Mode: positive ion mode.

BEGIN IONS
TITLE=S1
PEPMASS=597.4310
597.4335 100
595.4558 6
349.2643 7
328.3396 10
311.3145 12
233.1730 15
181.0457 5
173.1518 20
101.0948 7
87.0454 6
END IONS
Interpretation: Unassigned. It comes off at 529 s.

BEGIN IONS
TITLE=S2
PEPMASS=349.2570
268.1715 7
179.1025 6
163.0002 7
146.0500 9
145.0498 100 C6H9O4+
127.0378 23 C6H7O3+
98.0273 6
93.0654 10
91.0405 14
85.0277 23 C4H5O2+
END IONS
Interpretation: Ion C18H37O6+, likely [M+H]+ of C18H36O6; structure open. A better scan would help confirm this. (p = 0.74). It comes off at 315 s.
Ranked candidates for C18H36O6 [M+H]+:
  Lauryl glucoside, CCCCCCCCCCCCOC1OC(CO)C(O)C(O)C1O (0.28)
  2-dodecan-2-yloxy-6-(hydroxymethyl)oxane-3,4,5-triol, CCCCCCCCCCC(C)OC1OC(CO)C(O)C(O)C1O (0.11)
  not listed (0.61)

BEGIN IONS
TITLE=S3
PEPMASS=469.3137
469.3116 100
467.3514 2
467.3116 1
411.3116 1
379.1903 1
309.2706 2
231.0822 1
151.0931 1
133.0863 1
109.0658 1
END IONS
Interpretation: Fragments with one fitting formula: 109.0658 C7H9O+. It comes off at 454 s.

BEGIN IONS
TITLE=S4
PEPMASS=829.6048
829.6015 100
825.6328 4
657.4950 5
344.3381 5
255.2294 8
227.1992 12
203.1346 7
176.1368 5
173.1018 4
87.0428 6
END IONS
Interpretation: Fragments with one fitting formula: 173.1018 C6H13N4O2+, 87.0428 C4H7O2+. It comes off at 568 s.

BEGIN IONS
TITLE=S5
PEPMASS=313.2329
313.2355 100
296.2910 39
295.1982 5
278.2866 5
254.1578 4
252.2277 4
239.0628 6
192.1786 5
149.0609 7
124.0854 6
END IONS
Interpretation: Best ion formula, uncertain: C16H34NaO4+. Another ion of the same compound would help confirm this. It comes off at 356 s.

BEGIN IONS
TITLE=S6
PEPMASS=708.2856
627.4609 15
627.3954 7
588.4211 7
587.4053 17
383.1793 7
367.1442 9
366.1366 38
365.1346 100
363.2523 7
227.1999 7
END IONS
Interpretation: Tentative formulas, best first: C34H46NO15+ (score 0.12, explains 68%). It comes off at 374 s.

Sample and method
Sample origin: Homo sapiens
MS platform: maXis
Preparation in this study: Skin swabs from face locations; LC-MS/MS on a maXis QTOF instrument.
Sample: material: facial skin swab; treatment: Colgate facial cleanser; time: day 1, 4 hours after first use
Title: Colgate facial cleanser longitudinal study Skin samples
